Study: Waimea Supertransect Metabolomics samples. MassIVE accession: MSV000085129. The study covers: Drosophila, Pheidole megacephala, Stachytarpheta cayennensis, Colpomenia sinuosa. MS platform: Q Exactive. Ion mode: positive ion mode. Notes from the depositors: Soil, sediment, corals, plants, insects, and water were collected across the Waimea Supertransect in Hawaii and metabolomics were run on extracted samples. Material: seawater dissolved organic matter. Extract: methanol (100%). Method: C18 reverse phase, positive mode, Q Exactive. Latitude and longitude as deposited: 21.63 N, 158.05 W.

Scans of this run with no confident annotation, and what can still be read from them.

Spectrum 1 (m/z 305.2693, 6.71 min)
strong (>30%): 89.0604 151.0968 [C6H15O4+]
medium (5-30%): 83.0861 [C6H11+] 85.1019 [C6H13+] 133.0862 273.1863
weak (<5%): 107.0703 121.1017 [C9H13+] 145.1013 185.1355 234.9834 237.1225 287.2358
Call: [M+H]+ of C17H36O4; a weak lead is 2-[2-(2-undecoxyethoxy)ethoxy]ethanol, CCCCCCCCCCCOCCOCCOCCO or something close to it. Estimated probability 0.70.
Candidates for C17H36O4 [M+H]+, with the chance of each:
2-[2-(2-undecoxyethoxy)ethoxy]ethanol, CCCCCCCCCCCOCCOCCOCCO: 0.70
2-[2-[2-(8-methyldecoxy)ethoxy]ethoxy]ethanol, CCC(C)CCCCCCCOCCOCCOCCO: 0.03
something else: 0.27

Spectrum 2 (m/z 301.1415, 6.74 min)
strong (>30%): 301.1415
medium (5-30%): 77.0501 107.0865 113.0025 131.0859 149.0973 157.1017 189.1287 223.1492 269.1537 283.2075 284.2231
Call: Ion formula probably C16H22NaO4+.

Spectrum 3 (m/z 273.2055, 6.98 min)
strong (>30%): 81.0707 [C6H9+] 95.0862 [C7H11+] 107.0861 [C8H11+] 163.1484 [C12H19+] 173.1329 [C13H17+] 181.1590 [C12H21O+ (C3H8O3 lost)] 259.1907 [C14H27O4+ (CH2 lost)]
medium (5-30%): 83.0863 [C6H11+] 93.0706 [C7H9+] 97.0654 [C6H9O+] 97.1018 [C7H13+] 121.1017 [C9H13+] 131.0859 [C10H11+] 191.1434 [C13H19O+ (C2H10O3 lost)]
Call: C15H29O4+; most likely C15H28O4 as [M+H]+. No structure assigned. Class: Fatty Acyls. Estimated probability 0.99.
Candidates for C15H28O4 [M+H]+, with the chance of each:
Dimethyl brassylate, COC(=O)CCCCCCCCCCCC(=O)OC: 0.15
something else: 0.85
